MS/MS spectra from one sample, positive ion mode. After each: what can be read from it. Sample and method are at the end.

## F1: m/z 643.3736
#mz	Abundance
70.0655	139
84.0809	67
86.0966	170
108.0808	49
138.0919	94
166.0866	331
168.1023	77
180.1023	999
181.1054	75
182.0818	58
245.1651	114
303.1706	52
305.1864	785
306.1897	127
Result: Fragments with one fitting formula: 138.0919 C8H12NO+, 86.0966 C5H12N+, 84.0809 C5H10N+, 70.0655 C4H8N+. Elutes at 3.2 min.

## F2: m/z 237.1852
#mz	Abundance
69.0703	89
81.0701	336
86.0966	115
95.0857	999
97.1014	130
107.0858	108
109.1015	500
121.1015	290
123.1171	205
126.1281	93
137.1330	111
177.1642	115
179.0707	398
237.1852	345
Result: Losses from the precursor: C2H4O2 to 177.1642. Fragments with one fitting formula: 137.1330 C10H17+, 123.1171 C9H15+, 121.1015 C9H13+, 109.1015 C8H13+, 107.0858 C8H11+, 97.1014 C7H13+, 95.0857 C7H11+, 86.0966 C5H12N+, 81.0701 C6H9+, 69.0703 C5H9+. Elutes at 3.2 min.

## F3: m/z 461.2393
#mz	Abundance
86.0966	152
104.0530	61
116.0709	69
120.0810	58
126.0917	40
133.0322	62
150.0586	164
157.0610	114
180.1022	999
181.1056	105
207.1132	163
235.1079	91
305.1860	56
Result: Fragments with one fitting formula: 157.0610 C6H9N2O3+, 120.0810 C8H10N+, 116.0709 C5H10NO2+, 86.0966 C5H12N+. Elutes at 3.2 min.

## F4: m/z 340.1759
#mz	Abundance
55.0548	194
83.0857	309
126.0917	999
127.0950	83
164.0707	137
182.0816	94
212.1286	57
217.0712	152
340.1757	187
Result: Tentative formulas, best first: C17H26NO6+ 0.75. Assuming C17H26NO6+: main product ions: 217.0712 C9H13O6+, 212.1286 C11H18NO3+, 182.0816 C9H12NO3+, 164.0707 C9H10NO2+, 83.0857 C6H11+, 55.0548 C4H7+. Elutes at 3.2 min.

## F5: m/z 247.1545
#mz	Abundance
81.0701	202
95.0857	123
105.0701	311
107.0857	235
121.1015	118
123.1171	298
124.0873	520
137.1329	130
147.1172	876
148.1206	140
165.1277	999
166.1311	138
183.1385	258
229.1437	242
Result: Tentatively 5-hydroxydodecanedioic acid, O=C(O)CCCCCCC(O)CCCC(=O)O or a related isomer (C12H22O5, [M+H]+). Elutes at 3.2 min.
Ranked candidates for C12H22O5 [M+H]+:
3-hydroxydodecanedioic acid, O=C(O)CCCCCCCCC(O)CC(=O)O (0.10)
5-hydroxydodecanedioic acid, O=C(O)CCCCCCC(O)CCCC(=O)O (0.04)
2-hydroxydodecanedioic acid, O=C(O)CCCCCCCCCC(O)C(=O)O (0.04)
none of these (0.82)
Annotated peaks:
229.1437 C12H21O4+
183.1385 C11H19O2+
165.1277 C11H17O+
147.1172 C11H15+
137.1329 C10H17+
123.1171 C9H15+
121.1015 C9H13+
107.0857 C8H11+
105.0701 C8H9+
95.0857 C7H11+
81.0701 C6H9+

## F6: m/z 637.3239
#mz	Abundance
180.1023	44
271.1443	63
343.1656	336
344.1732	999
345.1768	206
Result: Likely formula C17H22N2O4 ([2M+H]+, ion C34H45N4O8+). Another ion of the same compound would help confirm this. Elutes at 3.2 min.
Annotated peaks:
344.1732 C19H24N2O4+•
343.1656 C19H23N2O4+
271.1443 C16H19N2O2+
180.1023 C10H14NO2+

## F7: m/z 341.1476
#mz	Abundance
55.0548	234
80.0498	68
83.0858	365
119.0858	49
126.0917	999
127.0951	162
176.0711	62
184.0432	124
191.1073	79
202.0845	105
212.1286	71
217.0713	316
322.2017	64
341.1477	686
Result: Likely formula C17H22N2O4 ([M+Na]+, ion C17H22N2NaO4+). Another ion of the same compound would help confirm this. Elutes at 3.2 min.
Annotated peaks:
341.1477 precursor
217.0713 C10H12NNaO3+•
212.1286 C11H18NO3+
202.0845 C10H13NNaO2+
191.1073 C12H15O2+
176.0711 C10H10NO2+
126.0917 C7H12NO+
119.0858 C9H11+
83.0858 C6H11+
80.0498 C5H6N+
55.0548 C4H7+

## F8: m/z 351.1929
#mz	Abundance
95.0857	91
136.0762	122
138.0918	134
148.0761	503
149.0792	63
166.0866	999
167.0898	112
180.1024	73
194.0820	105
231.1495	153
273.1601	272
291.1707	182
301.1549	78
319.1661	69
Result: Best ion formula, uncertain: C18H27N2O5+. Elutes at 3.2 min.
Annotated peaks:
319.1661 C17H23N2O4+
301.1549 C17H21N2O3+
291.1707 C16H23N2O3+
273.1601 C16H21N2O2+
231.1495 C14H19N2O+
194.0820 C10H12NO3+
180.1024 C10H14NO2+
166.0866 C9H12NO2+
148.0761 C9H10NO+
138.0918 C8H12NO+
136.0762 C8H10NO+
95.0857 C7H11+

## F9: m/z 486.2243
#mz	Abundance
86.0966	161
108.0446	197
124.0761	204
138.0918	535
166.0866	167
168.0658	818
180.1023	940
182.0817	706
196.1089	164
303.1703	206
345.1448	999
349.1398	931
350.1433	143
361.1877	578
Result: Fragments with one fitting formula: 168.0658 C8H10NO3+, 138.0918 C8H12NO+, 124.0761 C7H10NO+, 108.0446 C6H6NO+, 86.0966 C5H12N+. Tentative formulas, best first: C25H32N3O7+ 0.47. Elutes at 3.2 min.

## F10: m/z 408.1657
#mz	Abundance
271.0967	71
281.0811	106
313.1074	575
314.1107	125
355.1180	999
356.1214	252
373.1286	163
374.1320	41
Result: Tentatively COc1cc(CCC(=O)O)cc(-c2cc(CCC(=O)O)cc(OC)c2O)c1O (C20H22O8, [M+NH4]+). Elutes at 3.3 min.
Ranked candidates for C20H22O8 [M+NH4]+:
COc1cc(CCC(=O)O)cc(-c2cc(CCC(=O)O)cc(OC)c2O)c1O (0.64)
none of these (0.36)
Annotated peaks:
373.1286 C20H21O7+
355.1180 C20H19O6+
313.1074 C18H17O5+
281.0811 C17H13O4+
271.0967 C16H15O4+

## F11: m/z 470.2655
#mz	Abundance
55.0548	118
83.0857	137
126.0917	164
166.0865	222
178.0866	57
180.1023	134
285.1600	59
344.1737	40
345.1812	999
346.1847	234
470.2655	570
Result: Best ion formula, uncertain: C26H36N3O5+. Possibly formed in the source. Elutes at 3.3 min.
Annotated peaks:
470.2655 precursor
345.1812 C19H25N2O4+
285.1600 C17H21N2O2+
180.1023 C10H14NO2+
178.0866 C10H12NO2+
166.0865 C9H12NO2+
126.0917 C7H12NO+
83.0857 C6H11+
55.0548 C4H7+

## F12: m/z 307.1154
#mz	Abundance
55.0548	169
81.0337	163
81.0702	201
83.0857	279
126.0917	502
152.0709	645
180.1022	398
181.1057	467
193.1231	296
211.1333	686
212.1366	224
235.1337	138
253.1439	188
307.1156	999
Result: Fragments with one fitting formula: 152.0709 C8H10NO2+, 126.0917 C7H12NO+, 83.0857 C6H11+, 81.0702 C6H9+, 81.0337 C5H5O+, 55.0548 C4H7+. Elutes at 3.3 min.

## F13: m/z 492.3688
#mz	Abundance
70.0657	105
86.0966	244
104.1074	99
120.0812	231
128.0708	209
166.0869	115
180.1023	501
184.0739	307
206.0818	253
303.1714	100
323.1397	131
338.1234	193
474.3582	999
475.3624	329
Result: Losses from the precursor: H2O to 474.3582. Fragments with one fitting formula: 166.0869 C9H12NO2+, 128.0708 C6H10NO2+, 120.0812 C8H10N+, 104.1074 C5H14NO+, 86.0966 C5H12N+, 70.0657 C4H8N+. Elutes at 3.3 min.

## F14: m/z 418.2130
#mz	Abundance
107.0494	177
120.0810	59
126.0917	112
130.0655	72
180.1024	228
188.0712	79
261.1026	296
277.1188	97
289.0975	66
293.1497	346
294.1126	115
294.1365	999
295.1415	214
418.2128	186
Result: Fragments with one fitting formula: 130.0655 C9H8N+, 126.0917 C7H12NO+, 120.0810 C8H10N+, 107.0494 C7H7O+. Elutes at 3.3 min.

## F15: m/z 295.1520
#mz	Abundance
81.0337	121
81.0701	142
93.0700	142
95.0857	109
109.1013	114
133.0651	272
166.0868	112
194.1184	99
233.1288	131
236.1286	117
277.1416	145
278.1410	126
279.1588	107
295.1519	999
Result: Losses from the precursor: H2O to 277.1416. Fragments with one fitting formula: 109.1013 C8H13+, 95.0857 C7H11+, 93.0700 C7H9+, 81.0701 C6H9+, 81.0337 C5H5O+. Elutes at 3.3 min.

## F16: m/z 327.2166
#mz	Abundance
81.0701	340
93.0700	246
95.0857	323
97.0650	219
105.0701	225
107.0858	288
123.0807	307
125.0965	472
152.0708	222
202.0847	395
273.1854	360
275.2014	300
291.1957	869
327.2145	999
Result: Losses from the precursor: 2 H2O to 291.1957, 3 H2O to 273.1854. Fragments with one fitting formula: 125.0965 C8H13O+, 123.0807 C8H11O+, 107.0858 C8H11+, 105.0701 C8H9+, 97.0650 C6H9O+, 95.0857 C7H11+, 93.0700 C7H9+, 81.0701 C6H9+. Elutes at 3.3 min.

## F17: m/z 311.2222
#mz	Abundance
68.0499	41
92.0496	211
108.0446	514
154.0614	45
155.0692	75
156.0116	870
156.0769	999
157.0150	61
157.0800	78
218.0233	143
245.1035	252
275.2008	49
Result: Composition C18H31O4+; not identified further. A better scan would help confirm this. Elutes at 3.3 min.

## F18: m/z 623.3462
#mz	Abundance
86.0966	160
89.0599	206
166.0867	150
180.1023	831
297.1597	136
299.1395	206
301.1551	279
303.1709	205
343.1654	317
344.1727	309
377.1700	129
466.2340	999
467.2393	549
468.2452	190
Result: Fragments with one fitting formula: 89.0599 C4H9O2+, 86.0966 C5H12N+. Elutes at 3.3 min.

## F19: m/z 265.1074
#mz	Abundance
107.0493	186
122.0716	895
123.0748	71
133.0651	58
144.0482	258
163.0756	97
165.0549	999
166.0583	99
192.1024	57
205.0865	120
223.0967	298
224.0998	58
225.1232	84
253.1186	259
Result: Best ion formula, uncertain: C14H17O5+. Elutes at 3.4 min.
Annotated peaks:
223.0967 C12H15O4+
205.0865 C12H13O3+
165.0549 C9H9O3+
163.0756 C10H11O2+
133.0651 C9H9O+
107.0493 C7H7O+

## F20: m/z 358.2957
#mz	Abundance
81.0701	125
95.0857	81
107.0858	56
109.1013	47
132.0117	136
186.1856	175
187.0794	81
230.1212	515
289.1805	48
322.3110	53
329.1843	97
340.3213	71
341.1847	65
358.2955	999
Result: Fragments with one fitting formula: 109.1013 C8H13+, 107.0858 C8H11+, 95.0857 C7H11+, 81.0701 C6H9+. Elutes at 3.4 min.

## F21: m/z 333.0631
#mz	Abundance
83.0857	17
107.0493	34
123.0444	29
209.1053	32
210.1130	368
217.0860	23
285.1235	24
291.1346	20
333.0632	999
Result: Best ion formula, uncertain: C12H14N4NaO4S+. A better scan would help confirm this. Elutes at 3.4 min.

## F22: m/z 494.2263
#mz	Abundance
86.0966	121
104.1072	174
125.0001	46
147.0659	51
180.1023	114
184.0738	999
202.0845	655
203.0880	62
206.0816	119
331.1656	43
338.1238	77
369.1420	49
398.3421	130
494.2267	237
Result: Fragments with one fitting formula: 104.1072 C5H14NO+, 86.0966 C5H12N+. Tentative formulas, best first: C25H33N3NaO6+ 0.08. Elutes at 3.4 min.

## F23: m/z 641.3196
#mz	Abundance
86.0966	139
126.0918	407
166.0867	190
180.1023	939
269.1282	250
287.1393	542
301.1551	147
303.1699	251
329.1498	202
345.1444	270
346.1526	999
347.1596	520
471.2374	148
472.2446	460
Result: Fragments with one fitting formula: 126.0918 C7H12NO+, 86.0966 C5H12N+. Elutes at 3.4 min.

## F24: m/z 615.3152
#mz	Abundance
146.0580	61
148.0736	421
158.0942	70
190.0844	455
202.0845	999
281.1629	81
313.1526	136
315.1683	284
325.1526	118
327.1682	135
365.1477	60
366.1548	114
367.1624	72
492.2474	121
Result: Tentatively Urobilinogen, CCC1=C(C)C(Cc2[nH]c(Cc3[nH]c(CC4NC(=O)C(C)=C4CC)c(C)c3CCC(=O)O)c(CCC(=O)O)c2C)NC1=O (C33H44N4O6, [M+Na]+). Elutes at 3.4 min.
Ranked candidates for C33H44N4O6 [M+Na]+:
Urobilinogen, CCC1=C(C)C(Cc2[nH]c(Cc3[nH]c(CC4NC(=O)C(C)=C4CC)c(C)c3CCC(=O)O)c(CCC(=O)O)c2C)NC1=O (0.63)
CCC1=C(C)C(Cc2[nH]c(Cc3[nH]c(CC4NC(=O)C(CC)=C4C)c(C)c3CCC(=O)O)c(CCC(=O)O)c2C)NC1=O (0.04)
none of these (0.33)
Annotated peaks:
492.2474 C26H35N3NaO5+
325.1526 C17H22N2NaO3+
315.1683 C16H24N2NaO3+
313.1526 C16H22N2NaO3+
281.1629 C16H22N2NaO+
202.0845 C10H13NNaO2+
190.0844 C9H13NNaO2+
158.0942 C9H13NNa+
148.0736 C7H11NNaO+
146.0580 C7H9NNaO+

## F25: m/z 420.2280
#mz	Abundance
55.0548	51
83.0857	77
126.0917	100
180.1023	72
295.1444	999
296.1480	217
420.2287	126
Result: Best ion formula, uncertain: C25H30N3O3+. Elutes at 3.4 min.
Annotated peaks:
420.2287 precursor
295.1444 C18H19N2O2+
180.1023 C10H14NO2+
126.0917 C7H12NO+
83.0857 C6H11+
55.0548 C4H7+

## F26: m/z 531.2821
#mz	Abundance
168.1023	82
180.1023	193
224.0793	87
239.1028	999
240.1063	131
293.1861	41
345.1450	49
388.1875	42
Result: Tentative formulas, best first: C27H39N4O7+ 0.21. Elutes at 3.4 min.

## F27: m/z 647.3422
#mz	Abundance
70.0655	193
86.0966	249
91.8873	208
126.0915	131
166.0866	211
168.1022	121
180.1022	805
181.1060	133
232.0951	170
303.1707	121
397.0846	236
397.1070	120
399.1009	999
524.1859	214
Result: Likely formula C34H48N4O7 ([M+Na]+, ion C34H48N4NaO7+). A better scan would help confirm this. Elutes at 3.4 min.
Annotated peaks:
303.1707 C17H23N2O3+
232.0951 C11H15NNaO3+
180.1022 C10H14NO2+
168.1022 C9H14NO2+
166.0866 C9H12NO2+
126.0915 C7H12NO+
86.0966 C5H12N+
70.0655 C4H8N+

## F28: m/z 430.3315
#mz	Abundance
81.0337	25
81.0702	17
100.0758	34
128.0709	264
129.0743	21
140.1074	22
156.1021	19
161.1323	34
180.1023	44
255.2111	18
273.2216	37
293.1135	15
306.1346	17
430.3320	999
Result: Likely formula C27H43NO3 ([M+H]+, ion C27H44NO3+). Elutes at 3.4 min.
Annotated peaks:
430.3320 precursor
273.2216 C19H29O+
255.2111 C19H27+
180.1023 C10H14NO2+
161.1323 C12H17+
156.1021 C8H14NO2+
140.1074 C8H14NO+
128.0709 C6H10NO2+
100.0758 C5H10NO+
81.0702 C6H9+
81.0337 C5H5O+

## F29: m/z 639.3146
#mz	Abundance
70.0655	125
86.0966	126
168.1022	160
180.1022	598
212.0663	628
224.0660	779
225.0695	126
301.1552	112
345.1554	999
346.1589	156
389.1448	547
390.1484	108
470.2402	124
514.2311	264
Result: Fragments with one fitting formula: 86.0966 C5H12N+, 70.0655 C4H8N+. Elutes at 3.4 min.

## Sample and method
Source: Homo sapiens
Instrument: Q Exactive
Sample metadata: extract: methanol-water (1:1); treatment: omnivore diet; material form: lyophilized; method: Q Exactive, C18 reverse phase, positive mode; material: feces
Title: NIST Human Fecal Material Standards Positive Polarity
